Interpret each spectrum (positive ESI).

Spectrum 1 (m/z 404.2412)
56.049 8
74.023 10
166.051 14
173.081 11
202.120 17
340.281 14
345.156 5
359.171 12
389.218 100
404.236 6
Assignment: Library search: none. No formula scored well. Fragments with one fitting formula: 74.023 C2H4NO2+, 56.049 C3H6N+. It comes off at 7.9 min.

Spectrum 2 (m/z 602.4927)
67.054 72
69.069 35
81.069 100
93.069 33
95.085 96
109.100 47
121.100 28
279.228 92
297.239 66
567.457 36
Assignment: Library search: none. Ranked ion formulas (unconfirmed): C34H68NO7+ 0.08. Losses from the precursor: H2O + NH3 to 567.457. Fragments with one fitting formula: 69.069 C5H9+. It comes off at 7.9 min.

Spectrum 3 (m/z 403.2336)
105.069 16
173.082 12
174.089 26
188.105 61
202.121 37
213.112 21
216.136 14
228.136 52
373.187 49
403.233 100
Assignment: Possibly a dimer of the ion at 202.121. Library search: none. Ranked ion formulas (unconfirmed): C20H35O8+ 0.35. It comes off at 7.9 min.

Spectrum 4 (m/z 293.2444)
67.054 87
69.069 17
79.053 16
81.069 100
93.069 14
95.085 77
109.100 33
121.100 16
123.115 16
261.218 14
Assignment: Tentatively the lipid FA 18:3 methyl ester (C19H32O2, [M+H]+). This scan alone may not settle the call. Confidence 0.65. It comes off at 7.9 min.
Assigned peaks: 123.115 = C9H15+ loss of C10H18O2; 121.100 = C9H13+ loss of C10H20O2; 109.100 = C8H13+ loss of C11H20O2; 95.085 = C7H11+ loss of C12H22O2; 93.069 = C7H9+; 81.069 = C6H9+; 79.053 = C6H7+; 69.069 = C5H9+; 67.054 = C5H7+

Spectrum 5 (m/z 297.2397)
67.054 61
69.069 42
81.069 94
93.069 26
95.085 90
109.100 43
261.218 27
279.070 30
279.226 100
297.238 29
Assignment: Best ion formula, uncertain: C18H33O3+. This scan alone may not settle the call. Confidence 0.85. It comes off at 7.9 min.
Assigned peaks: 109.100 = C8H13+ loss of C10H20O3; 95.085 = C7H11+; 93.069 = C7H9+; 81.069 = C6H9+; 69.069 = C5H9+; 67.054 = C5H7+

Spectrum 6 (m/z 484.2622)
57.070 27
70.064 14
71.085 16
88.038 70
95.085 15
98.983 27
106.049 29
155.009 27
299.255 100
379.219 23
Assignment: Tentatively the lipid LPS 15:0 (C21H42NO9P, [M+H]+). This scan alone may not settle the call. Confidence 0.64. It comes off at 7.9 min.
Assigned peaks: 299.255 = C18H35O3+ loss of C3H8NO6P; 155.009 = C3H8O5P+; 106.049 = C3H8NO3+; 98.983 = H4O4P+; 95.085 = C7H11+; 88.038 = C3H6NO2+; 71.085 = C5H11+; 70.064 = C4H8N+; 57.070 = C4H9+

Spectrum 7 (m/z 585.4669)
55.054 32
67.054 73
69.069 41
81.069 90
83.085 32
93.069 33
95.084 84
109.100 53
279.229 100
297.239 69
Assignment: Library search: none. Ranked ion formulas (unconfirmed): C36H61N2O4+ 0.11. Fragments with one fitting formula: 83.085 C6H11+, 69.069 C5H9+, 55.054 C4H7+. It comes off at 7.9 min.

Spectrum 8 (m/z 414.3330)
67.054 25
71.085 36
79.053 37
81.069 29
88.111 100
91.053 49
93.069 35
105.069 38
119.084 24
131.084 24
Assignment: The ion is C27H44NO2+. This scan alone may not settle the call. Confidence 0.92. It comes off at 7.9 min.
Assigned peaks: 131.084 = C10H11+; 119.084 = C9H11+; 105.069 = C8H9+; 93.069 = C7H9+; 91.053 = C7H7+; 88.111 = C5H14N+; 81.069 = C6H9+; 79.053 = C6H7+; 71.085 = C5H11+; 67.054 = C5H7+

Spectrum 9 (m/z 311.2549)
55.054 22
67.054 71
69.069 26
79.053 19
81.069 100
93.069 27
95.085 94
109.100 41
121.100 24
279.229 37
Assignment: Best ion formula, uncertain: C19H35O3+. This scan alone may not settle the call. Confidence 0.84. It comes off at 7.9 min.
Assigned peaks: 279.229 = C18H31O2+ loss of CH4O; 121.100 = C9H13+ loss of C10H22O3; 109.100 = C8H13+; 95.085 = C7H11+; 93.069 = C7H9+; 81.069 = C6H9+; 79.053 = C6H7+; 69.069 = C5H9+; 67.054 = C5H7+; 55.054 = C4H7+

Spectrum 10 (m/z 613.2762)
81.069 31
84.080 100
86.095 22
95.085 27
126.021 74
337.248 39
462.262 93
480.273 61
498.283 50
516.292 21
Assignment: [M+NH4]+ of C26H45NO10S2; a weak lead is 3-Sulfocholyltaurine, CC(CCC(=O)NCCS(=O)(=O)O)C1CCC2C3C(O)CC4CC(OS(=O)(=O)O)CCC4(C)C3CC(O)C12C or something close to it. Class: Steroids and steroid derivatives. Confidence 0.52. It comes off at 7.9 min.
Chance of each structure for C26H45NO10S2 [M+NH4]+: 26% 3-Sulfocholyltaurine, CC(CCC(=O)NCCS(=O)(=O)O)C1CCC2C3C(O)CC4CC(OS(=O)(=O)O)CCC4(C)C3CC(O)C12C; 16% CC(CCC(=O)NCCS(=O)(=O)O)C1CCC2C3C(OS(=O)(=O)O)CC4CC(O)CCC4(C)C3CC(O)C12C; 58% none of these
Assigned peaks: 337.248 = C19H33N2O3+; 126.021 = C2H8NO3S+; 95.085 = C7H11+; 86.095 = C5H12N+; 84.080 = C5H10N+; 81.069 = C6H9+

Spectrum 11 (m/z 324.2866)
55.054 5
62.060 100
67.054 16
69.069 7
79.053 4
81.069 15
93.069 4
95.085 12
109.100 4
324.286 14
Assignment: Tentatively the lipid NAE 18:2 (C20H37NO2, [M+H]+). This scan alone may not settle the call. Confidence 0.65. It comes off at 7.9 min.
Assigned peaks: 324.286 = C20H38NO2+ precursor; 109.100 = C8H13+; 95.085 = C7H11+; 93.069 = C7H9+; 81.069 = C6H9+; 69.069 = C5H9+; 67.054 = C5H7+; 62.060 = C2H8NO+; 55.054 = C4H7+

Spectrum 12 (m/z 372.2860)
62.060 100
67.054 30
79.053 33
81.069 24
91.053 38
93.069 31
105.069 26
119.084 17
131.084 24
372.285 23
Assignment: Probably NAE 22:6, C24H37NO2, as [M+H]+. Confidence 0.73. It comes off at 7.9 min.
Assigned peaks: 131.084 = C10H11+; 119.084 = C9H11+; 105.069 = C8H9+; 93.069 = C7H9+; 91.053 = C7H7+; 81.069 = C6H9+; 79.053 = C6H7+; 67.054 = C5H7+; 62.060 = C2H8NO+

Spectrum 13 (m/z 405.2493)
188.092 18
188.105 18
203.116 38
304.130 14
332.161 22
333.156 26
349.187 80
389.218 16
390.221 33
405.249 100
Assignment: Best ion formula, uncertain: C26H33N2O2+. Confidence 0.64. It comes off at 7.9 min.
Chance of each structure for C26H32N2O2 [M+H]+: 17% CCOc1ccc2c(c1)C(C)=CC(C)(C)N2c1cc(O)cc2c1NC(C)(C)C=C2C; 83% none of these
Assigned peaks: 405.249 = C26H33N2O2+ precursor; 349.187 = C22H25N2O2+ loss of C4H8; 332.161 = C22H22NO2+ loss of C4H11N; 304.130 = C20H18NO2+ loss of C6H15N; 203.116 = C12H15N2O+; 188.105 = C12H14NO+

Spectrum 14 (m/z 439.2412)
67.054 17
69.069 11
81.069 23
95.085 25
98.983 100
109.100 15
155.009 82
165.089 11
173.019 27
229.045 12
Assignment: Ion C20H40O8P+, likely [M+H]+ of C20H39O8P; structure open. Confidence 0.80. It comes off at 7.9 min.
Assigned peaks: 229.045 = C6H14O7P+; 173.019 = C3H10O6P+; 165.089 = C10H13O2+; 155.009 = C3H8O5P+; 109.100 = C8H13+; 98.983 = H4O4P+; 95.085 = C7H11+; 81.069 = C6H9+; 69.069 = C5H9+; 67.054 = C5H7+

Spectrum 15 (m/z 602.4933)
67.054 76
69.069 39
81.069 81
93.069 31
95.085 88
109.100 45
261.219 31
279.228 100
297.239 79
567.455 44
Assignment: Best ion formula, uncertain: C34H68NO7+. This scan alone may not settle the call. Confidence 0.81. It comes off at 7.9 min.
Assigned peaks: 297.239 = C18H33O3+; 261.219 = C18H29O+; 109.100 = C8H13+; 95.085 = C7H11+; 93.069 = C7H9+; 81.069 = C6H9+; 69.069 = C5H9+; 67.054 = C5H7+

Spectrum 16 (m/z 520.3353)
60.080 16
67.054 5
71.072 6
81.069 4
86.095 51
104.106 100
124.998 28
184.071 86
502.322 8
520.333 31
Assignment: Ion C26H51NO7P+, likely [M+H]+ of C26H50NO7P; structure open. This scan alone may not settle the call. Confidence 0.74. It comes off at 7.9 min.
Assigned peaks: 184.071 = C5H15NO4P+; 124.998 = C2H6O4P+; 104.106 = C5H14NO+; 86.095 = C5H12N+; 67.054 = C5H7+; 60.080 = C3H10N+

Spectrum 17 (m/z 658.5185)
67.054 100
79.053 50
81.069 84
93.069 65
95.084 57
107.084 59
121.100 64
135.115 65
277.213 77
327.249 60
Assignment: Best ion formula, uncertain: C37H72NO8+. This scan alone may not settle the call. Confidence 0.71. It comes off at 7.9 min.
Assigned peaks: 327.249 = C19H35O4+; 277.213 = C18H29O2+; 135.115 = C10H15+; 121.100 = C9H13+; 107.084 = C8H11+; 95.084 = C7H11+; 93.069 = C7H9+; 81.069 = C6H9+; 79.053 = C6H7+; 67.054 = C5H7+

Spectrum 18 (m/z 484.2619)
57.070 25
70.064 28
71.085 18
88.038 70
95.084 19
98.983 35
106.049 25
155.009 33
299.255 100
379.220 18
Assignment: Tentatively the lipid LPS 15:0 (C21H42NO9P, [M+H]+). This scan alone may not settle the call. Confidence 0.62. It comes off at 8.0 min.
Assigned peaks: 299.255 = C18H35O3+ loss of C3H8NO6P; 155.009 = C3H8O5P+; 106.049 = C3H8NO3+; 98.983 = H4O4P+; 95.084 = C7H11+; 88.038 = C3H6NO2+; 71.085 = C5H11+; 70.064 = C4H8N+; 57.070 = C4H9+

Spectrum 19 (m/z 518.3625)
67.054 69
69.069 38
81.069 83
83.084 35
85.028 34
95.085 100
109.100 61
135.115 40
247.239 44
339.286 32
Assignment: Ion C25H54NNaO6P+, likely [M+Na]+ of C25H54NO6P; structure open. This ion alone may not settle the call. Confidence 0.72. It comes off at 8.0 min.
Assigned peaks: 83.084 = C6H11+; 69.069 = C5H9+

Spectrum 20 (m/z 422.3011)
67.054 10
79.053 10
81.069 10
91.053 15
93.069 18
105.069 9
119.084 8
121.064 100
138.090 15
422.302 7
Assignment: Best ion formula, uncertain: C28H40NO2+. This scan alone may not settle the call. Confidence 0.86. It comes off at 8.0 min.
Assigned peaks: 422.302 = C28H40NO2+ precursor; 138.090 = C8H12NO+; 121.064 = C8H9O+; 119.084 = C9H11+; 105.069 = C8H9+; 93.069 = C7H9+; 91.053 = C7H7+; 81.069 = C6H9+; 79.053 = C6H7+; 67.054 = C5H7+

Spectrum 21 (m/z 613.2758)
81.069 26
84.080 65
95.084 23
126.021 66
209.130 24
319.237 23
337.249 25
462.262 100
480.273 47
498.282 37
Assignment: [M+NH4]+ of C26H45NO10S2; a weak lead is 3-Sulfocholyltaurine, CC(CCC(=O)NCCS(=O)(=O)O)C1CCC2C3C(O)CC4CC(OS(=O)(=O)O)CCC4(C)C3CC(O)C12C or something close to it. Confidence 0.52. It comes off at 8.0 min.
Chance of each structure for C26H45NO10S2 [M+NH4]+: 26% 3-Sulfocholyltaurine, CC(CCC(=O)NCCS(=O)(=O)O)C1CCC2C3C(O)CC4CC(OS(=O)(=O)O)CCC4(C)C3CC(O)C12C; 16% CC(CCC(=O)NCCS(=O)(=O)O)C1CCC2C3C(OS(=O)(=O)O)CC4CC(O)CCC4(C)C3CC(O)C12C; 58% none of these
Assigned peaks: 319.237 = C19H31N2O2+; 126.021 = C2H8NO3S+; 95.084 = C7H11+; 84.080 = C5H10N+; 81.069 = C6H9+

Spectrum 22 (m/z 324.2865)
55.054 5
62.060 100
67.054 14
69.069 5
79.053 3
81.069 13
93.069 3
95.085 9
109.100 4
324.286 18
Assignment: Tentatively the lipid NAE 18:2 (C20H37NO2, [M+H]+). This scan alone may not settle the call. Confidence 0.54. It comes off at 8.0 min.
Assigned peaks: 324.286 = C20H38NO2+ precursor; 109.100 = C8H13+; 95.085 = C7H11+; 81.069 = C6H9+; 69.069 = C5H9+; 67.054 = C5H7+; 62.060 = C2H8NO+; 55.054 = C4H7+

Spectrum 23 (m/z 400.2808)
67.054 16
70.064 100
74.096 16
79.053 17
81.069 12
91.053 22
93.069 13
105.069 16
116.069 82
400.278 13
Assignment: Best ion formula, uncertain: C25H38NO3+. This scan alone may not settle the call. Confidence 0.61. It comes off at 8.0 min.
Assigned peaks: 116.069 = C5H10NO2+; 105.069 = C8H9+; 93.069 = C7H9+; 91.053 = C7H7+; 81.069 = C6H9+; 79.053 = C6H7+; 74.096 = C4H12N+; 70.064 = C4H8N+; 67.054 = C5H7+

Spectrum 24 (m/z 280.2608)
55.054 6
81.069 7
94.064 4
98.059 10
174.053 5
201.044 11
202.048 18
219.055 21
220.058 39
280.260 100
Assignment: Best ion formula, uncertain: C18H34NO+. This scan alone may not settle the call. It comes off at 8.0 min.

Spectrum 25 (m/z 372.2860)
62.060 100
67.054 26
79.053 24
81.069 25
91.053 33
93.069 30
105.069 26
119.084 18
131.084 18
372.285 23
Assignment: Probably NAE 22:6, C24H37NO2, as [M+H]+. Confidence 0.73. It comes off at 8.0 min.
Assigned peaks: 131.084 = C10H11+; 119.084 = C9H11+; 105.069 = C8H9+; 93.069 = C7H9+; 91.053 = C7H7+; 81.069 = C6H9+; 79.053 = C6H7+; 67.054 = C5H7+; 62.060 = C2H8NO+

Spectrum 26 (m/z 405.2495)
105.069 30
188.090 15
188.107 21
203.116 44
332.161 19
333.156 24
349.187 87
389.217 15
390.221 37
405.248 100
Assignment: Best ion formula, uncertain: C26H33N2O2+. Confidence 0.64. It comes off at 8.0 min.
Chance of each structure for C26H32N2O2 [M+H]+: 17% CCOc1ccc2c(c1)C(C)=CC(C)(C)N2c1cc(O)cc2c1NC(C)(C)C=C2C; 83% none of these
Assigned peaks: 349.187 = C22H25N2O2+ loss of C4H8; 333.156 = C21H21N2O2+ loss of C5H12; 332.161 = C22H22NO2+ loss of C4H11N; 203.116 = C12H15N2O+; 188.107 = C12H14NO+; 105.069 = C8H9+

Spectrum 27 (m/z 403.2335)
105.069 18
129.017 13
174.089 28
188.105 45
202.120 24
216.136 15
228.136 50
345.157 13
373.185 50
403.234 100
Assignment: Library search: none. Ranked ion formulas (unconfirmed): C20H35O8+ 0.43. It comes off at 8.0 min.

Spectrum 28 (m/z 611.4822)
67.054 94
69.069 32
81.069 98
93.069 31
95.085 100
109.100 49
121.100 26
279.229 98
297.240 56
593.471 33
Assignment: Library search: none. Ranked ion formulas (unconfirmed): C38H63N2O4+ 0.10. Losses from the precursor: H2O to 593.471. Fragments with one fitting formula: 69.069 C5H9+. It comes off at 8.0 min.

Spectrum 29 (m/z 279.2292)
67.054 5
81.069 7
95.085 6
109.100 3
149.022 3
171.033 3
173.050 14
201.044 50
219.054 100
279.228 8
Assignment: The ion is C18H31O2+. This scan alone may not settle the call. It comes off at 8.0 min.

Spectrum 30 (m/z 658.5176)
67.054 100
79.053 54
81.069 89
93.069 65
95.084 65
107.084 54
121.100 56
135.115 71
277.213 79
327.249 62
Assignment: Best ion formula, uncertain: C37H72NO8+. This scan alone may not settle the call. Confidence 0.57. It comes off at 8.0 min.
Assigned peaks: 327.249 = C19H35O4+; 277.213 = C18H29O2+; 135.115 = C10H15+; 121.100 = C9H13+; 107.084 = C8H11+; 95.084 = C7H11+; 93.069 = C7H9+; 81.069 = C6H9+; 79.053 = C6H7+; 67.054 = C5H7+

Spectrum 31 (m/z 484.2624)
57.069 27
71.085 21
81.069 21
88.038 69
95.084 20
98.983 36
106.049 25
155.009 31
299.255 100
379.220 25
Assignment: Tentatively the lipid LPS 15:0 (C21H42NO9P, [M+H]+). This scan alone may not settle the call. Confidence 0.59. It comes off at 8.0 min.
Assigned peaks: 299.255 = C18H35O3+ loss of C3H8NO6P; 155.009 = C3H8O5P+; 106.049 = C3H8NO3+; 98.983 = H4O4P+; 95.084 = C7H11+; 88.038 = C3H6NO2+; 81.069 = C6H9+; 71.085 = C5H11+; 57.069 = C4H9+

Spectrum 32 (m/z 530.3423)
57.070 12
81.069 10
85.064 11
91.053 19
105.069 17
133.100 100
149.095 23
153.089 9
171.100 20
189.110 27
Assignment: Ion C31H48NO6+, likely [M+NH4]+ of C31H44O6; structure open. Class: Benzene and substituted derivatives. Confidence 0.88. It comes off at 8.0 min.
Assigned peaks: 189.110 = C9H17O4+; 171.100 = C9H15O3+; 153.089 = C9H13O2+; 149.095 = C10H13O+; 133.100 = C10H13+; 105.069 = C8H9+; 91.053 = C7H7+; 85.064 = C5H9O+; 81.069 = C6H9+; 57.070 = C4H9+

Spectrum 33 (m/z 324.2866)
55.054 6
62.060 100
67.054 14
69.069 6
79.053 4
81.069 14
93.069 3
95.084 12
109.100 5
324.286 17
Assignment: Probably NAE 18:2, C20H37NO2, as [M+H]+. This scan alone may not settle the call. Confidence 0.70. It comes off at 8.0 min.
Assigned peaks: 324.286 = C20H38NO2+ precursor; 109.100 = C8H13+; 95.084 = C7H11+; 81.069 = C6H9+; 69.069 = C5H9+; 67.054 = C5H7+; 62.060 = C2H8NO+; 55.054 = C4H7+

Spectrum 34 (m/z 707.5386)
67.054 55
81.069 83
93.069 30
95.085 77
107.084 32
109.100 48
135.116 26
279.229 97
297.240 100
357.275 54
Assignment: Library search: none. Ranked ion formulas (unconfirmed): C42H76O6P+ 0.25. It comes off at 8.0 min.

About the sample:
Source: Mus musculus
MS platform: Q Exactive
Method: Q Exactive
Material: feces
Strain: C57BL/6J
Data set: Hyperglycemic Gut Antibiotic Resilience
Repository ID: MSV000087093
